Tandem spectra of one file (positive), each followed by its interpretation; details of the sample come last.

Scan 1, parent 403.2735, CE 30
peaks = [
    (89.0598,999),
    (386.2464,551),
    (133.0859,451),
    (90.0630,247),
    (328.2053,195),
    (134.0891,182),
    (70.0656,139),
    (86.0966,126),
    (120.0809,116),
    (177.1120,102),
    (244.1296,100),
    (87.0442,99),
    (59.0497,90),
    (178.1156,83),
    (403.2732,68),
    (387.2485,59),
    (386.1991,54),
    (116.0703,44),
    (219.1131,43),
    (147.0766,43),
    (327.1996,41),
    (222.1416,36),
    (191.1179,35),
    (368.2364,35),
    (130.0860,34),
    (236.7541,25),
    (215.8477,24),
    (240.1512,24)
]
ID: C17H40NO9+; most likely C17H36O9 as [M+NH4]+. No structure assigned. The selected precursor is its M+1 isotope peak. tR 6.4 min.

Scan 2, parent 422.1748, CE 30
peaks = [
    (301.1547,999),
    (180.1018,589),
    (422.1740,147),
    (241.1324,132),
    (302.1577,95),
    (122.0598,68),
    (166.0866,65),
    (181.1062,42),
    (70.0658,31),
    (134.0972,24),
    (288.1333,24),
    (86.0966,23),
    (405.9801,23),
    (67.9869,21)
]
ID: Best ion formula, uncertain: C20H28N3O5S+. tR 6.5 min.
Peak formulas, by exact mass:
422.1740 precursor
301.1547 C17H21N2O3+
180.1018 C10H14NO2+
166.0866 C9H12NO2+
122.0598 C7H8NO+

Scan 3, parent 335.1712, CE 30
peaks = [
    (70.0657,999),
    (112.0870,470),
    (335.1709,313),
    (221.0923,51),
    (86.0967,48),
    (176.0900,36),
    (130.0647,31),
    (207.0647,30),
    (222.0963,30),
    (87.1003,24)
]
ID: Best ion formula, uncertain: C16H23N4O4+. tR 6.7 min.
Peak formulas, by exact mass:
335.1709 precursor
221.0923 C11H13N2O3+
112.0870 C5H10N3+
86.0967 C5H12N+
70.0657 C4H8N+

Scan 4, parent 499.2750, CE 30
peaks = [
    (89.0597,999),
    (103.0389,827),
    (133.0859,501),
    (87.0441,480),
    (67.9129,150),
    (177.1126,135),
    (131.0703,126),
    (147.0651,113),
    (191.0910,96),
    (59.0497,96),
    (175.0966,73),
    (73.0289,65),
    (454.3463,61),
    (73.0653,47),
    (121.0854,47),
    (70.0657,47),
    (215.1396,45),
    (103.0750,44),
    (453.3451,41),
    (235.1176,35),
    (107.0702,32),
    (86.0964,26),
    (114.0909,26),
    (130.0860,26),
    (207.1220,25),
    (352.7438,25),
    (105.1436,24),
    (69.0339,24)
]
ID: C22H43O12+; most likely C22H42O12 as [M+H]+. No structure assigned. tR 6.7 min.
Peak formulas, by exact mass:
191.0910 C8H15O5+
177.1126 C8H17O4+
175.0966 C8H15O4+
147.0651 C6H11O4+
131.0703 C6H11O3+
121.0854 C5H13O3+
103.0750 C5H11O2+
103.0389 C4H7O3+
89.0597 C4H9O2+
87.0441 C4H7O2+
73.0653 C4H9O+
73.0289 C3H5O2+
59.0497 C3H7O+
Chance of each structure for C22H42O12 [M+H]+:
O=C1COCCOCCOCCOCCOCCOCCOCCOCCOCCOCCO1 (in silico), p=0.15
CC(C)(C)OC(=O)COCCOCCOCCOCCOCCOCCOCCOCC(=O)O, p=0.07
none of these, p=0.78

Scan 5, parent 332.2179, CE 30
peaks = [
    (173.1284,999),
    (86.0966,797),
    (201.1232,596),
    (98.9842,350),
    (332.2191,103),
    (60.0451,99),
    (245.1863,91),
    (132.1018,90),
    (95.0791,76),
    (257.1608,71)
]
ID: [M+H]+ of C15H29N3O5; a weak lead is Ser-Ile-Leu, CCC(C)C(NC(=O)C(N)CO)C(=O)NC(CC(C)C)C(=O)O or something close to it. Class: Carboxylic acids and derivatives. tR 6.8 min.
Peak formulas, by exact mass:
332.2191 precursor
245.1863 C12H25N2O3+
201.1232 C9H17N2O3+
173.1284 C8H17N2O2+
132.1018 C6H14NO2+
86.0966 C5H12N+
60.0451 C2H6NO+
Chance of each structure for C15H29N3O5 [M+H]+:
Ser-Ile-Ile, CCC(C)C(NC(=O)C(NC(=O)C(N)CO)C(C)CC)C(=O)O, p=0.16
Ser-Ile-Leu, CCC(C)C(NC(=O)C(N)CO)C(=O)NC(CC(C)C)C(=O)O, p=0.10
Ser-Leu-Leu, CC(C)CC(NC(=O)C(CC(C)C)NC(=O)C(N)CO)C(=O)O, p=0.04
Ser-Leu-Ile, CCC(C)C(NC(=O)C(CC(C)C)NC(=O)C(N)CO)C(=O)O, p=0.04
none of these, p=0.66

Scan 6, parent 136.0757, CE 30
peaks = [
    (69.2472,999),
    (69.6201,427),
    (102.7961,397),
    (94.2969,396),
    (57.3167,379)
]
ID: Ion formula C8H10NO+; adduct and structure open. May be an in-source fragment. Much of the strong signal is not assigned to this ion. The spectrum may be mixed. tR 6.9 min.

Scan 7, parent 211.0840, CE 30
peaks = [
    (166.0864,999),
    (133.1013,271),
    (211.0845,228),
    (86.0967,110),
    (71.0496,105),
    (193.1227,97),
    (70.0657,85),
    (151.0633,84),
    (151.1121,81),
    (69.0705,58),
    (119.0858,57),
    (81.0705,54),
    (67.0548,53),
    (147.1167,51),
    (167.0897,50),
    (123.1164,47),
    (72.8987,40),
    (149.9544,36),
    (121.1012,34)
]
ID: Small ions: 119.0858 C9H11+, 86.0967 C5H12N+, 81.0705 C6H9+, 71.0496 C4H7O+, 70.0657 C4H8N+, 69.0705 C5H9+, 67.0548 C5H7+. Tentative formulas, best first: C6H16N2O4P+ (70% of fragment height). The spectrum may be mixed. tR 6.9 min.

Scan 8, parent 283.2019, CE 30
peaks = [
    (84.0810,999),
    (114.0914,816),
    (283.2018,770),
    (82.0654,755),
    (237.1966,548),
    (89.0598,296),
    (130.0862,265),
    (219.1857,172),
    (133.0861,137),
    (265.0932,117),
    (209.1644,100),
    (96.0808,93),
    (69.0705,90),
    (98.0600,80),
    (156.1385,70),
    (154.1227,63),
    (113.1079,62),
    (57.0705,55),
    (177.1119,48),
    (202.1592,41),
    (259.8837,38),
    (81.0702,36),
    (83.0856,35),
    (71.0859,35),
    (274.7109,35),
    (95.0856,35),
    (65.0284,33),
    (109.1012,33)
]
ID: Ion formula C15H27N2O3+; adduct and structure open. A better scan would help confirm this. tR 7.3 min.
Peak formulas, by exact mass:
283.2018 precursor
237.1966 C14H25N2O+
219.1857 C14H23N2+
209.1644 C12H21N2O+
202.1592 C14H20N+
156.1385 C9H18NO+
154.1227 C9H16NO+
130.0862 C6H12NO2+
114.0914 C6H12NO+
113.1079 C6H13N2+
98.0600 C5H8NO+
96.0808 C6H10N+
84.0810 C5H10N+
82.0654 C5H8N+
69.0705 C5H9+
57.0705 C4H9+

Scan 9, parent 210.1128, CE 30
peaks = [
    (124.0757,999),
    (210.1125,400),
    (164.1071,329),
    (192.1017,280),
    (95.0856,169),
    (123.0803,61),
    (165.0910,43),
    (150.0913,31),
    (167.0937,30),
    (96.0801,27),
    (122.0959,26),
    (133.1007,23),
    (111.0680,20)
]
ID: C11H16NO3+; most likely C11H15NO3 as [M+H]+. No structure assigned. tR 7.3 min.
Peak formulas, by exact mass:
210.1125 precursor
192.1017 C11H14NO2+
165.0910 C10H13O2+
164.1071 C10H14NO+
124.0757 C7H10NO+
123.0803 C8H11O+
95.0856 C7H11+

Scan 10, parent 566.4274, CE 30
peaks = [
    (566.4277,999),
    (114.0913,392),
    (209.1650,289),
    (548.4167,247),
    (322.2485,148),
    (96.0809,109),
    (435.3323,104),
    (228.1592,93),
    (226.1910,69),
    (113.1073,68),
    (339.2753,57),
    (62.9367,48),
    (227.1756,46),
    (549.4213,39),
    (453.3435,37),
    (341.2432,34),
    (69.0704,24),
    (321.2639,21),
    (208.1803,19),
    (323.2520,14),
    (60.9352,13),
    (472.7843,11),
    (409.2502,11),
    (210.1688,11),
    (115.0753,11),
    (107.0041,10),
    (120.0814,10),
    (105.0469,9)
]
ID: [M+H]+ of C30H55N5O5; best candidate, uncertain: O=C1CCCCCNC(=O)CCCCCNC(=O)CCCCCNC(=O)CCCCCNC(=O)CCCCCN1. tR 7.3 min.
Peak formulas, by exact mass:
566.4277 precursor
548.4167 C30H54N5O4+
453.3435 C24H45N4O4+
435.3323 C24H43N4O3+
341.2432 C18H33N2O4+
339.2753 C18H35N4O2+
322.2485 C18H32N3O2+
228.1592 C12H22NO3+
227.1756 C12H23N2O2+
226.1910 C12H24N3O+
209.1650 C12H21N2O+
208.1803 C12H22N3+
114.0913 C6H12NO+
113.1073 C6H13N2+
96.0809 C6H10N+
69.0704 C5H9+
Chance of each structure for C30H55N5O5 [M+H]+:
O=C1CCCCCNC(=O)CCCCCNC(=O)CCCCCNC(=O)CCCCCNC(=O)CCCCCN1, p=0.58
none of these, p=0.42

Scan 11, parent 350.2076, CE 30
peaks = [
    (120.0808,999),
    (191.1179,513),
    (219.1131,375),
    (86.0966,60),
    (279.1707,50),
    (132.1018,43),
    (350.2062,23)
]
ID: [M+H]+ of C18H27N3O4; a weak lead is Ala-Phe-Ile, CCC(C)C(NC(=O)C(Cc1ccccc1)NC(=O)C(C)N)C(=O)O or something close to it. tR 7.3 min.
Peak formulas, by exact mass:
350.2062 precursor
279.1707 C15H23N2O3+
219.1131 C12H15N2O2+
191.1179 C11H15N2O+
132.1018 C6H14NO2+
120.0808 C8H10N+
86.0966 C5H12N+
Chance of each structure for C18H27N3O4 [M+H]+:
Ala-Phe-Leu, CC(C)CC(NC(=O)C(Cc1ccccc1)NC(=O)C(C)N)C(=O)O, p=0.16
Ala-Phe-Ile, CCC(C)C(NC(=O)C(Cc1ccccc1)NC(=O)C(C)N)C(=O)O, p=0.12
none of these, p=0.72

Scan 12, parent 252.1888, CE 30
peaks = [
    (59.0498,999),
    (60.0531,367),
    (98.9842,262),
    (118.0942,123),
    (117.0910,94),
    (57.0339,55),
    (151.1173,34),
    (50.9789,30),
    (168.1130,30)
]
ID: C12H27O5+; most likely C12H26O5 as [M+H]+. No structure assigned. Class: Organooxygen compounds. The selected precursor is its M+1 isotope peak. tR 7.5 min.

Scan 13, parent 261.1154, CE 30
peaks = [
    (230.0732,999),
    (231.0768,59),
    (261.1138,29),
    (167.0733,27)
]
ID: Likely 3-(4-chlorophenyl)-N-methyl-3-pyridin-2-ylpropan-1-amine, CNCCC(c1ccc(Cl)cc1)c1ccccn1 (C15H17ClN2, [M+H]+). tR 7.5 min.
Peak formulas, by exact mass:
261.1138 precursor
230.0732 C14H13ClN+
Chance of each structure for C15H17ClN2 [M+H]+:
3-(4-chlorophenyl)-N-methyl-3-pyridin-2-ylpropan-1-amine, CNCCC(c1ccc(Cl)cc1)c1ccccn1, p=0.73
none of these, p=0.27

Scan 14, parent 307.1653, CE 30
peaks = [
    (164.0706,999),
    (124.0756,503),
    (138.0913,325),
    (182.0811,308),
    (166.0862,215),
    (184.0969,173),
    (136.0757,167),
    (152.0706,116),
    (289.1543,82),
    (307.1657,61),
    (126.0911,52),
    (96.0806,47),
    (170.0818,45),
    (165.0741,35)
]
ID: Ion formula C16H23N2O4+; adduct and structure open. A better scan would help confirm this. tR 7.6 min.
Peak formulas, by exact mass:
307.1657 precursor
289.1543 C16H21N2O3+
184.0969 C9H14NO3+
182.0811 C9H12NO3+
170.0818 C8H12NO3+
166.0862 C9H12NO2+
164.0706 C9H10NO2+
152.0706 C8H10NO2+
138.0913 C8H12NO+
136.0757 C8H10NO+
126.0911 C7H12NO+
124.0756 C7H10NO+
96.0806 C6H10N+

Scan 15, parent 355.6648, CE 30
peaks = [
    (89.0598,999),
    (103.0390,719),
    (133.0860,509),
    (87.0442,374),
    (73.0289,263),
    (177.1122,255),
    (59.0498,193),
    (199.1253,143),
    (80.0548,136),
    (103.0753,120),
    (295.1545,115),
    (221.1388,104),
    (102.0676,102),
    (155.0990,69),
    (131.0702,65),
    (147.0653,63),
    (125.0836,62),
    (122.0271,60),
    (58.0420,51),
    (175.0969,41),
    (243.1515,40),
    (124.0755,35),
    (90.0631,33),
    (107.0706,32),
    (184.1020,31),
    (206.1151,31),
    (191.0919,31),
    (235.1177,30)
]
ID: Small ions: 147.0653 C6H11O4+, 131.0702 C6H11O3+, 103.0753 C5H11O2+, 103.0390 C4H7O3+, 89.0598 C4H9O2+, 87.0442 C4H7O2+, 73.0289 C3H5O2+, 59.0498 C3H7O+. Commonly read as 89.0598 (polyethylene glycol unit), though other structures fit. The spectrum may be mixed. tR 7.7 min.

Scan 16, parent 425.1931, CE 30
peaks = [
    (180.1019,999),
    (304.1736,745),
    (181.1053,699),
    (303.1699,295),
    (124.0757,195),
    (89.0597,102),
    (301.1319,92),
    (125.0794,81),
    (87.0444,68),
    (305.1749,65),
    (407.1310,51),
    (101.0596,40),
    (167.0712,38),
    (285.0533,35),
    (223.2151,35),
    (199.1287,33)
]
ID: Small ions: 124.0757 C7H10NO+, 89.0597 C4H9O2+, 87.0444 C4H7O2+. tR 8.0 min.

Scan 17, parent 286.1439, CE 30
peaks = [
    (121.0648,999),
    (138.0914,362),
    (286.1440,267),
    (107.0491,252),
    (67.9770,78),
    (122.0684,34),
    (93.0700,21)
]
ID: Likely 3-(4-hydroxyphenyl)-N-[2-(4-hydroxyphenyl)ethyl]propanamide, O=C(CCc1ccc(O)cc1)NCCc1ccc(O)cc1 (C17H19NO3, [M+H]+). Class: Phenols. tR 8.2 min.
Peak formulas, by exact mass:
286.1440 precursor
138.0914 C8H12NO+ (*NCCc1ccc(O)cc1)
121.0648 C8H9O+ (*CCc1ccc(O)cc1)
107.0491 C7H7O+ hydroxybenzyl
Chance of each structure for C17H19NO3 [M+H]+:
3-(4-hydroxyphenyl)-N-[2-(4-hydroxyphenyl)ethyl]propanamide, O=C(CCc1ccc(O)cc1)NCCc1ccc(O)cc1, p=0.72
none of these, p=0.28

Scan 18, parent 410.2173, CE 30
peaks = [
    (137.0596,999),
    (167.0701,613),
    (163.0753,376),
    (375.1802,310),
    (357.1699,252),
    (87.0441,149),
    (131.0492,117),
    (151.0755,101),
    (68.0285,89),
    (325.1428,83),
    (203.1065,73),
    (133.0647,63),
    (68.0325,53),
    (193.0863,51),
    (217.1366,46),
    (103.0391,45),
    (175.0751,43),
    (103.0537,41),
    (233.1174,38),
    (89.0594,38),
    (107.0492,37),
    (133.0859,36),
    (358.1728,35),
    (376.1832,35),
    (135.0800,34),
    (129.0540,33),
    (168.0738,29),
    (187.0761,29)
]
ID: Precursor loses H2O + NH3 to 375.1802. Small ions: 87.0441 C4H7O2+. tR 8.2 min.

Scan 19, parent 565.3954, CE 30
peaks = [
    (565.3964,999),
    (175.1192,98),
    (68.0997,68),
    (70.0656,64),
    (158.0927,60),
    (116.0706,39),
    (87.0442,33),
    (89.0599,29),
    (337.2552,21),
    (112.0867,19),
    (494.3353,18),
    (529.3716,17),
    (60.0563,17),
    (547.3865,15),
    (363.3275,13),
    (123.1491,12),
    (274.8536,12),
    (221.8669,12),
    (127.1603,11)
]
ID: [M+H]+ of C30H52N4O6; a weak lead is Arg-CA, CC(CCC(=O)NC(CCCNC(=N)N)C(=O)O)C1CCC2C3C(O)CC4CC(O)CCC4(C)C3CC(O)C12C or something close to it. tR 8.6 min.
Peak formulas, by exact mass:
565.3964 precursor
547.3865 C30H51N4O5+
494.3353 C27H46N2O6+•
175.1192 C6H15N4O2+
158.0927 C6H12N3O2+
116.0706 C5H10NO2+
112.0867 C5H10N3+
87.0442 C4H7O2+
70.0656 C4H8N+
Chance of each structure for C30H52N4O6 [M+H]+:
Arg-CA, CC(CCC(=O)NC(CCCNC(=N)N)C(=O)O)C1CCC2C3C(O)CC4CC(O)CCC4(C)C3CC(O)C12C, p=0.10
CC(CCC(=O)NC(N)=NCCCC(N)C(=O)O)C1CCC2C3C(O)CC4CC(O)CCC4(C)C3CC(O)C12C, p=0.06
none of these, p=0.84

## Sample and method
MS platform: Thermo Scientific Q Exactive Plus
